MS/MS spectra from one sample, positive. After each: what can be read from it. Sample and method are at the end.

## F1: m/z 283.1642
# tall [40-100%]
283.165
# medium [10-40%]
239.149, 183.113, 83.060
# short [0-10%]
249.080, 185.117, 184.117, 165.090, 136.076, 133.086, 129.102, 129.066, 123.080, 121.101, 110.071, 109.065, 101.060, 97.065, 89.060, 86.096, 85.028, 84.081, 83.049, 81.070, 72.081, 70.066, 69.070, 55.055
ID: Tentative composition C14H23N2O4+. This scan alone may not settle the call. RT = 64 s.
Peaks:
- 55.055 C4H7+
- 69.070 C5H9+
- 70.066 C4H8N+
- 72.081 C4H10N+
- 81.070 C6H9+
- 83.049 C5H7O+
- 83.060 C4H7N2+
- 84.081 C5H10N+
- 85.028 C4H5O2+
- 86.096 C5H12N+
- 97.065 C6H9O+
- 101.060 C5H9O2+
- 109.065 C7H9O+
- 123.080 C8H11O+
- 129.066 C5H9N2O2+
- 129.102 C6H13N2O+
- 136.076 C8H10NO+
- 165.090 C10H13O2+
- 183.113 C9H15N2O2+
- 283.165 C14H23N2O4+ precursor

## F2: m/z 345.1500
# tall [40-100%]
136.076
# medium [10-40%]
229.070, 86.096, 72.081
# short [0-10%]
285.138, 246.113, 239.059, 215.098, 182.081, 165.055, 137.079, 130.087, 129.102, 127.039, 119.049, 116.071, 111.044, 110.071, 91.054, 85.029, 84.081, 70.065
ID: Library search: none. No formula scored well. By mass alone: 86.096 C5H12N+, 84.081 C5H10N+, 72.081 C4H10N+, 70.065 C4H8N+. Possible markers: 86.096 (leucine or isoleucine immonium). RT = 64 s

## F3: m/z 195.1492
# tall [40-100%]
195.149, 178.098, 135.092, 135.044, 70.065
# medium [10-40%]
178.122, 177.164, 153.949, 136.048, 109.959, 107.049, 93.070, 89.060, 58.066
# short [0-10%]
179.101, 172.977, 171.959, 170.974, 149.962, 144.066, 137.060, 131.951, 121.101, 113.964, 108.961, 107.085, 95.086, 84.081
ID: C11H19N2O+; most likely C11H15NO as [M+NH4]+. No structure assigned. RT = 64 s

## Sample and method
Source: Rattus norvegicus
Instrument: Q Exactive
Material: feces
Project: ONR RatStudy
MassIVE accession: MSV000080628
